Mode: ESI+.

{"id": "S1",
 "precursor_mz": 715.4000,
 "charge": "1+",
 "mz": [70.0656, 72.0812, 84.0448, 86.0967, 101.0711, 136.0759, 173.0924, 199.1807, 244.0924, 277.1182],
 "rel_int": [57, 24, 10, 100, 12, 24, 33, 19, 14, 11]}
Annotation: Ion formula probably C31H55N8O11+. This ion alone may not settle the call. RT 175 s.
Assigned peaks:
277.1182 C14H17N2O4+
244.0924 C9H14N3O5+
199.1807 C11H23N2O+
173.0924 C7H13N2O3+
136.0759 C8H10NO+
101.0711 C4H9N2O+
86.0967 C5H12N+
84.0448 C4H6NO+
72.0812 C4H10N+
70.0656 C4H8N+

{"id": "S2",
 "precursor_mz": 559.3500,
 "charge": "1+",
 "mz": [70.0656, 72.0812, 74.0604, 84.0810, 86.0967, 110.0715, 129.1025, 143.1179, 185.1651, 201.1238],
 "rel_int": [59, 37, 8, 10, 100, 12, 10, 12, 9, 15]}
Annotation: Low-mass fragments fit 110.0715 C5H8N3+, 86.0967 C5H12N+, 84.0810 C5H10N+, 74.0604 C3H8NO+, 72.0812 C4H10N+, 70.0656 C4H8N+. Tentative formulas, best first: C30H47N4O6+ (100% of fragment height). RT 175 s.

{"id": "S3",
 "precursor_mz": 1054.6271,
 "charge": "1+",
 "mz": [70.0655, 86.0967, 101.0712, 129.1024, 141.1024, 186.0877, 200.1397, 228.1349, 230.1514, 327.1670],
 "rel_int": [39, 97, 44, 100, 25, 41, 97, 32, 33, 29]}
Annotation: Low-mass fragments fit 141.1024 C7H13N2O+, 101.0712 C4H9N2O+, 86.0967 C5H12N+, 70.0655 C4H8N+. RT 176 s.

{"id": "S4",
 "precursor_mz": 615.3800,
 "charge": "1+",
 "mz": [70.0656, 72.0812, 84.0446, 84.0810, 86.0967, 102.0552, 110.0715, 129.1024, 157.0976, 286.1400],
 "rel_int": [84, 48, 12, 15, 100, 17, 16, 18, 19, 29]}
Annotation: Ion formula probably C27H51N8O8+. This ion alone may not settle the call. RT 177 s.
Assigned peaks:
286.1400 C12H20N3O5+
157.0976 C7H13N2O2+
110.0715 C5H8N3+
102.0552 C4H8NO2+
86.0967 C5H12N+
84.0810 C5H10N+
84.0446 C4H6NO+
72.0812 C4H10N+
70.0656 C4H8N+

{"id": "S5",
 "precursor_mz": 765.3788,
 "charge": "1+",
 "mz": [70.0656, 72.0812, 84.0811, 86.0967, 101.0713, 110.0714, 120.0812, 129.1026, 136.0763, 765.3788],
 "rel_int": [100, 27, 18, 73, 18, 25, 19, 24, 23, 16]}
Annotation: Likely formula C32H54N8O12 ([M+Na]+, ion C32H54N8NaO12+). This ion alone may not settle the call. RT 177 s.
Assigned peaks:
765.3788 C32H54N8NaO12+ (precursor)
136.0763 C8H10NO+
120.0812 C8H10N+
110.0714 C5H8N3+
101.0713 C4H9N2O+
86.0967 C5H12N+
84.0811 C5H10N+
72.0812 C4H10N+
70.0656 C4H8N+

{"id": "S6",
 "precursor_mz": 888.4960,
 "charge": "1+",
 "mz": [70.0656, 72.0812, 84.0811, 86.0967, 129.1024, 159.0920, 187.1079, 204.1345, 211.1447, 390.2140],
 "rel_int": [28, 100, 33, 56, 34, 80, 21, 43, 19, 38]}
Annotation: Ion formula probably C41H66N11O11+. RT 177 s.
Assigned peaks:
211.1447 C11H19N2O2+
204.1345 C8H18N3O3+
187.1079 C8H15N2O3+
159.0920 C10H11N2+
86.0967 C5H12N+
84.0811 C5H10N+
72.0812 C4H10N+
70.0656 C4H8N+

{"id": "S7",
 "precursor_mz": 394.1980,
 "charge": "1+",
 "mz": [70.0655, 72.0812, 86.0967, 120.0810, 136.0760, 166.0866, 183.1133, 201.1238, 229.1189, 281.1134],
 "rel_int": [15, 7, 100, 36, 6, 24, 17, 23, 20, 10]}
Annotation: Likely formula C19H27N3O6 ([M+H]+, ion C19H28N3O6+). RT 178 s.
Assigned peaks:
281.1134 C13H17N2O5+
229.1189 C10H17N2O4+
201.1238 C9H17N2O3+
183.1133 C9H15N2O2+
166.0866 C9H12NO2+
136.0760 C8H10NO+
120.0810 C8H10N+
86.0967 C5H12N+
72.0812 C4H10N+
70.0655 C4H8N+
Structure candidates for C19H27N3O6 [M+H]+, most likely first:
Ile-Asp-Phe, CCC(C)C(N)C(=O)NC(CC(=O)O)C(=O)NC(Cc1ccccc1)C(=O)O (0.30)
Leu-Asp-Phe, CC(C)CC(N)C(=O)NC(CC(=O)O)C(=O)NC(Cc1ccccc1)C(=O)O (0.12)
not listed (0.58)

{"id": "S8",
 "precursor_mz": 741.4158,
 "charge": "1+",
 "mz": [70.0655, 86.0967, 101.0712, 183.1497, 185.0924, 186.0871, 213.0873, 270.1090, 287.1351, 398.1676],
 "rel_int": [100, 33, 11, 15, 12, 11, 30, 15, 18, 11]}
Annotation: Ion formula probably C33H57N8O11+. This scan alone may not settle the call. RT 178 s.
Assigned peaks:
213.0873 C9H13N2O4+
186.0871 C7H12N3O3+
185.0924 C8H13N2O3+
183.1497 C10H19N2O+
101.0712 C4H9N2O+
86.0967 C5H12N+
70.0655 C4H8N+

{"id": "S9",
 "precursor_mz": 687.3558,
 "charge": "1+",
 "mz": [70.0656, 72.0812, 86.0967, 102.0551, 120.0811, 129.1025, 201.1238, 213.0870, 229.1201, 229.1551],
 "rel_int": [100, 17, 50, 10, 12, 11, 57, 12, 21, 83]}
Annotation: Likely formula C30H50N6O12 ([M+H]+, ion C30H51N6O12+). RT 178 s.
Assigned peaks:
229.1551 C11H21N2O3+
229.1201 C11H13N6+
213.0870 C9H13N2O4+
201.1238 C9H17N2O3+
120.0811 C8H10N+
102.0551 C4H8NO2+
86.0967 C5H12N+
72.0812 C4H10N+
70.0656 C4H8N+

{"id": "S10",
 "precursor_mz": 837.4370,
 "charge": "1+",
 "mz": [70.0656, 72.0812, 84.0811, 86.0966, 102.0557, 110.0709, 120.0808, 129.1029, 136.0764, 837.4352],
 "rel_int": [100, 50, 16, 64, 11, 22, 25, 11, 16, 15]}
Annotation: Low-mass fragments fit 136.0764 C8H10NO+, 120.0808 C8H10N+, 110.0709 C5H8N3+, 102.0557 C4H8NO2+, 86.0966 C5H12N+, 84.0811 C5H10N+, 72.0812 C4H10N+, 70.0656 C4H8N+. RT 179 s.

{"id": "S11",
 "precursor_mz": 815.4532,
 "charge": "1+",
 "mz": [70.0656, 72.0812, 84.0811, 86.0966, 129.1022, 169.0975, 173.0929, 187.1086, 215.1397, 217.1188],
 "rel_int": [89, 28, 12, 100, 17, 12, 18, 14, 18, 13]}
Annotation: Low-mass fragments fit 169.0975 C8H13N2O2+, 86.0966 C5H12N+, 84.0811 C5H10N+, 72.0812 C4H10N+, 70.0656 C4H8N+. RT 180 s.

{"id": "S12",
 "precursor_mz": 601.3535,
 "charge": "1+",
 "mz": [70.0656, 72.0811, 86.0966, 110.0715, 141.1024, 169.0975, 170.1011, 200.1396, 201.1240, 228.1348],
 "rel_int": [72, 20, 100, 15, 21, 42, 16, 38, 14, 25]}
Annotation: Low-mass fragments fit 169.0975 C8H13N2O2+, 141.1024 C7H13N2O+, 110.0715 C5H8N3+, 86.0966 C5H12N+, 72.0811 C4H10N+, 70.0656 C4H8N+. RT 180 s.

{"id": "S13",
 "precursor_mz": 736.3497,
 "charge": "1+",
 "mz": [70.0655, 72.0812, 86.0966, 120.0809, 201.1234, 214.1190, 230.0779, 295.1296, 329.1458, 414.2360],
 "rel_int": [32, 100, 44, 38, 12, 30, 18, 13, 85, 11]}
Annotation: Likely formula C33H49N7O12 ([M+H]+, ion C33H50N7O12+). RT 181 s.
Assigned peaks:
214.1190 C9H16N3O3+
201.1234 C9H17N2O3+
120.0809 C8H10N+
86.0966 C5H12N+
72.0812 C4H10N+
70.0655 C4H8N+
Structure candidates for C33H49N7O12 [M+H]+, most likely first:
CCC(C)C(NC(=O)C(CC(=O)O)NC(=O)C(CC(N)=O)NC(=O)C(N)C(C)C)C(=O)NC(Cc1ccccc1)C(=O)NC(CCC(=O)O)C(=O)O (in silico) (0.10)
not listed (0.90)

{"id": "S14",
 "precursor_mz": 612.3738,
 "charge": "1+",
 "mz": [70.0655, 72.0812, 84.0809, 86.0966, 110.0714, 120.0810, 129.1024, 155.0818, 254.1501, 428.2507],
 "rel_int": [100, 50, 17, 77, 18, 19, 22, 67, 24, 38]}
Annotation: Ion formula probably C28H50N7O8+. This scan alone may not settle the call. RT 181 s.
Assigned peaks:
428.2507 C19H34N5O6+
254.1501 C12H20N3O3+
155.0818 C7H11N2O2+
120.0810 C8H10N+
110.0714 C5H8N3+
86.0966 C5H12N+
84.0809 C5H10N+
72.0812 C4H10N+
70.0655 C4H8N+

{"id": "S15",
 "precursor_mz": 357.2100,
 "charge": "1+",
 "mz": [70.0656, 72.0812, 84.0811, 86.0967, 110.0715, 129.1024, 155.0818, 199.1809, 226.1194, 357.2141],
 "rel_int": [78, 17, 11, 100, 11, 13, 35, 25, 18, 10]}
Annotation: Low-mass fragments fit 155.0818 C7H11N2O2+, 110.0715 C5H8N3+, 86.0967 C5H12N+, 84.0811 C5H10N+, 72.0812 C4H10N+, 70.0656 C4H8N+. RT 181 s.

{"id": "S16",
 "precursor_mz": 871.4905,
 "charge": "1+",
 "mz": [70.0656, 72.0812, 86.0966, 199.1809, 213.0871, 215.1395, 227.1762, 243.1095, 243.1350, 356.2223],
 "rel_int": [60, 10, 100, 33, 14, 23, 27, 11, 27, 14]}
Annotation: Low-mass fragments fit 86.0966 C5H12N+, 72.0812 C4H10N+, 70.0656 C4H8N+. RT 182 s.

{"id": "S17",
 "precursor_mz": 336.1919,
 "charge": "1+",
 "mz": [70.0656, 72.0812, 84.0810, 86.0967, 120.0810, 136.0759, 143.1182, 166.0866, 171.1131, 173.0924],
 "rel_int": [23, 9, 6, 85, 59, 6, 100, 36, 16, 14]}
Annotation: [M+H]+ of C17H25N3O4; a weak lead is Gly-Leu-Phe, CC(C)CC(NC(=O)CN)C(=O)NC(Cc1ccccc1)C(=O)O or something close to it. RT 183 s.
Assigned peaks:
173.0924 C7H13N2O3+
171.1131 C8H15N2O2+
166.0866 C9H12NO2+
143.1182 C7H15N2O+
136.0759 C8H10NO+
120.0810 C8H10N+
86.0967 C5H12N+
84.0810 C5H10N+
72.0812 C4H10N+
70.0656 C4H8N+
Structure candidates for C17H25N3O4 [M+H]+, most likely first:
Gly-Ile-Phe, CCC(C)C(NC(=O)CN)C(=O)NC(Cc1ccccc1)C(=O)O (0.22)
Gly-Leu-Phe, CC(C)CC(NC(=O)CN)C(=O)NC(Cc1ccccc1)C(=O)O (0.19)
not listed (0.59)

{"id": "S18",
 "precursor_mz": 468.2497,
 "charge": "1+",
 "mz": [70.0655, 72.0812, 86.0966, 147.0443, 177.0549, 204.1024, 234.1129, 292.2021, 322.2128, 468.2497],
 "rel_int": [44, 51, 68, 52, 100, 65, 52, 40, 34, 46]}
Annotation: [M+H]+ of C26H33N3O5; a weak lead is COc1cc(C=CC(=O)N(CCCCN)CCCNC(=O)C=Cc2ccc(O)cc2)ccc1O or something close to it. Class: Cinnamic acids and derivatives. RT 184 s.
Assigned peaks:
468.2497 C26H34N3O5+ (precursor)
322.2128 C17H28N3O3+
292.2021 C16H26N3O2+
234.1129 C13H16NO3+
204.1024 C12H14NO2+
177.0549 C10H9O3+
147.0443 C9H7O2+
86.0966 C5H12N+
72.0812 C4H10N+
70.0655 C4H8N+
Structure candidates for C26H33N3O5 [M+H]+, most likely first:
COc1cc(C=CC(=O)N(CCCCN)CCCNC(=O)C=Cc2ccc(O)cc2)ccc1O (0.09)
COc1cc(C=CC(=O)NCCCCNCCCNC(=O)C=Cc2ccc(O)cc2)ccc1O (0.07)
COc1cc(C=CC(=O)NCCCN(CCCCN)C(=O)C=Cc2ccc(O)cc2)ccc1O (0.06)
COc1cc(C=CC(=O)NCCCNCCCCNC(=O)C=Cc2ccc(O)cc2)ccc1O (0.06)
not listed (0.72)

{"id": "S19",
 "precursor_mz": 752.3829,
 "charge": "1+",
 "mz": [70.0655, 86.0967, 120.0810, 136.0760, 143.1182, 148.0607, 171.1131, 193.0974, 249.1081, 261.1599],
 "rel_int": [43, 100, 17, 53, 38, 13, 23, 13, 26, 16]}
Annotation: Low-mass fragments fit 171.1131 C8H15N2O2+, 143.1182 C7H15N2O+, 136.0760 C8H10NO+, 120.0810 C8H10N+, 86.0967 C5H12N+, 70.0655 C4H8N+. Tentative formulas, best first: C33H58N3O16+ (97% of fragment height). RT 184 s.

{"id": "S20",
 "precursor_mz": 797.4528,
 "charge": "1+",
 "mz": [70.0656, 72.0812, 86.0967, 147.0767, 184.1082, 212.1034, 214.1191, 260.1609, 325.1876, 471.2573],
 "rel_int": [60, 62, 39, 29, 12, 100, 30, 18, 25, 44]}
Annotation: Likely formula C35H60N10O11 ([M+H]+, ion C35H61N10O11+). Class: Polypeptides. RT 184 s.
Assigned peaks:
260.1609 C11H22N3O4+
214.1191 C9H16N3O3+
212.1034 C9H14N3O3+
184.1082 C8H14N3O2+
147.0767 C5H11N2O3+
86.0967 C5H12N+
72.0812 C4H10N+
70.0656 C4H8N+

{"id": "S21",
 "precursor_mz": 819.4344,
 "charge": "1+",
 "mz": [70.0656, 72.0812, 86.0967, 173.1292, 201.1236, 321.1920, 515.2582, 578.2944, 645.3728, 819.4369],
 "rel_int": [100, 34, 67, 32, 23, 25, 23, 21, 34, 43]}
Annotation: Likely formula C35H60N10O11 ([M+Na]+, ion C35H60N10NaO11+). This ion alone may not settle the call. RT 185 s.
Assigned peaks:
819.4369 C35H60N10NaO11+ (precursor)
201.1236 C9H17N2O3+
173.1292 C8H17N2O2+
86.0967 C5H12N+
72.0812 C4H10N+
70.0656 C4H8N+

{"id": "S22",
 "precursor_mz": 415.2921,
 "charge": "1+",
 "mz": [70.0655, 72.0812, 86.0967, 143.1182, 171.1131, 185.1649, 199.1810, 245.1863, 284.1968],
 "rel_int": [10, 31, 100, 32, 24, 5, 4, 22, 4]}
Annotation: [M+H]+ of C20H38N4O5; a weak lead is CC(C)CC(NC(=O)C(CC(C)C)NC(=O)C(NC(=O)C(C)N)C(C)C)C(=O)O or something close to it. Class: Polypeptides. RT 185 s.
Assigned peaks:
284.1968 C14H26N3O3+
245.1863 C12H25N2O3+
199.1810 C11H23N2O+
185.1649 C10H21N2O+
171.1131 C8H15N2O2+
143.1182 C7H15N2O+
86.0967 C5H12N+
72.0812 C4H10N+
70.0655 C4H8N+

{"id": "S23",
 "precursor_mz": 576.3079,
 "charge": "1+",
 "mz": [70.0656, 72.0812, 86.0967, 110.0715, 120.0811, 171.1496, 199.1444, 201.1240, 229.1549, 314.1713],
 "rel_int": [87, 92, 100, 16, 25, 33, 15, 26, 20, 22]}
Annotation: Likely formula C25H45N5O8S ([M+H]+, ion C25H46N5O8S+). RT 186 s.
Assigned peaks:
314.1713 C14H24N3O5+
229.1549 C11H21N2O3+
201.1240 C9H17N2O3+
199.1444 C10H19N2O2+
171.1496 C9H19N2O+
120.0811 C8H10N+
110.0715 C5H8N3+
86.0967 C5H12N+
72.0812 C4H10N+
70.0656 C4H8N+

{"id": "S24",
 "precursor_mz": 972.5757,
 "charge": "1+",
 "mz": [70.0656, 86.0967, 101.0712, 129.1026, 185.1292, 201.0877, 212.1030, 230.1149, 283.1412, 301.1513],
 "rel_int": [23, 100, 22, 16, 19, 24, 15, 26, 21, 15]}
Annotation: Low-mass fragments fit 101.0712 C4H9N2O+, 86.0967 C5H12N+, 70.0656 C4H8N+. RT 186 s.

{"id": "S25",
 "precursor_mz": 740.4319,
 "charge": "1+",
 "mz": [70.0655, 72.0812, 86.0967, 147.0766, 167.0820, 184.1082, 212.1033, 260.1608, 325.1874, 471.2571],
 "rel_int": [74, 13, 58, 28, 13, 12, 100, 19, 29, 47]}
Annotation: Low-mass fragments fit 167.0820 C8H11N2O2+, 147.0766 C5H11N2O3+, 86.0967 C5H12N+, 72.0812 C4H10N+, 70.0655 C4H8N+. RT 186 s.

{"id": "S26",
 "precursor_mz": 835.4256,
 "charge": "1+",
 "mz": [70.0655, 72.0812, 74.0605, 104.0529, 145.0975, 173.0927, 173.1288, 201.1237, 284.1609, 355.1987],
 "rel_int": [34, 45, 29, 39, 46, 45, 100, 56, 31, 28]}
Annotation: Ion formula probably C35H63N8O13S+. RT 187 s.
Assigned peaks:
201.1237 C9H17N2O3+
173.1288 C8H17N2O2+
173.0927 C7H13N2O3+
145.0975 C6H13N2O2+
104.0529 C4H10NS+
74.0605 C3H8NO+
72.0812 C4H10N+
70.0655 C4H8N+
Structure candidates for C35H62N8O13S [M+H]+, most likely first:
CSCCC(NC(=O)C(C)NC(=O)C(NC(=O)C(NC(=O)C(N)C(C)O)C(C)C)C(C)O)C(=O)NC(CC(=O)O)C(=O)NC(C(=O)NC(C(=O)O)C(C)C)C(C)C (in silico) (0.13)
not listed (0.87)

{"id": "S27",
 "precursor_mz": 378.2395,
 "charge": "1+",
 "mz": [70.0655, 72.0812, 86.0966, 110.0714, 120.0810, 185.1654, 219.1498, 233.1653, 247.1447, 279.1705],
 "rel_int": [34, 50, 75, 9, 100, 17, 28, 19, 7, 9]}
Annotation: [M+H]+ of C20H31N3O4; a weak lead is Val-Ile-Phe, CCC(C)C(NC(=O)C(N)C(C)C)C(=O)NC(Cc1ccccc1)C(=O)O or something close to it. Class: Polypeptides. RT 187 s.
Assigned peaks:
279.1705 C15H23N2O3+ loss of C5H9NO
247.1447 C14H19N2O2+
233.1653 C14H21N2O+
219.1498 C13H19N2O+
185.1654 C10H21N2O+
120.0810 C8H10N+
110.0714 C5H8N3+
86.0966 C5H12N+
72.0812 C4H10N+
70.0655 C4H8N+
Structure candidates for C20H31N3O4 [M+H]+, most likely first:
Val-Leu-Phe, CC(C)CC(NC(=O)C(N)C(C)C)C(=O)NC(Cc1ccccc1)C(=O)O (0.19)
Val-Ile-Phe, CCC(C)C(NC(=O)C(N)C(C)C)C(=O)NC(Cc1ccccc1)C(=O)O (0.08)
not listed (0.73)

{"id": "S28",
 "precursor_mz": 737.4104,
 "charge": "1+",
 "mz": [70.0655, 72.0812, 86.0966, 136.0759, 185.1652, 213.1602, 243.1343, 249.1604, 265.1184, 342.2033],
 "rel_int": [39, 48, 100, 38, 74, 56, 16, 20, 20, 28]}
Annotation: Likely formula C35H56N6O11 ([M+H]+, ion C35H57N6O11+). RT 187 s.
Assigned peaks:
342.2033 C16H28N3O5+
265.1184 C13H17N2O4+
249.1604 C14H21N2O2+
243.1343 C11H19N2O4+
213.1602 C11H21N2O2+
185.1652 C10H21N2O+
136.0759 C8H10NO+
86.0966 C5H12N+
72.0812 C4H10N+
70.0655 C4H8N+

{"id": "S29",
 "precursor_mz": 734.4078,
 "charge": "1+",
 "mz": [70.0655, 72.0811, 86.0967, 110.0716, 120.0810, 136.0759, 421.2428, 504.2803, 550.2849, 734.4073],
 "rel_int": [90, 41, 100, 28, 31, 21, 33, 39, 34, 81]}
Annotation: Likely formula C33H57N7O10 ([M+Na]+, ion C33H57N7NaO10+). This ion alone may not settle the call. RT 187 s.
Assigned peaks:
734.4073 C33H57N7NaO10+ (precursor)
136.0759 C8H10NO+
120.0810 C8H10N+
110.0716 C5H8N3+
86.0967 C5H12N+
72.0811 C4H10N+
70.0655 C4H8N+

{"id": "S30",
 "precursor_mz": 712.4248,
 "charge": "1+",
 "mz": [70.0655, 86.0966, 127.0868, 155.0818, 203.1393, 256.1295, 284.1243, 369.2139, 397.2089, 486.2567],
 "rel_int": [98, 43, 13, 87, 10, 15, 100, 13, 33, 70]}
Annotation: Likely formula C33H57N7O10 ([M+H]+, ion C33H58N7O10+). RT 188 s.
Assigned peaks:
486.2567 C21H36N5O8+
284.1243 C12H18N3O5+
256.1295 C11H18N3O4+
203.1393 C9H19N2O3+
155.0818 C7H11N2O2+
127.0868 C6H11N2O+
86.0966 C5H12N+
70.0655 C4H8N+

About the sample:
Species: Mus musculus
Mass spectrometer: Q Exactive
Preparation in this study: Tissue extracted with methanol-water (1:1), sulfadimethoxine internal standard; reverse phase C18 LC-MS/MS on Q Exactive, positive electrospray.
This injection: method: reverse phase C18, positive ESI, Q Exactive; material: jejunum; extract: methanol-water (1:1)
Title: ABX 3D Mouse Plates 1-16
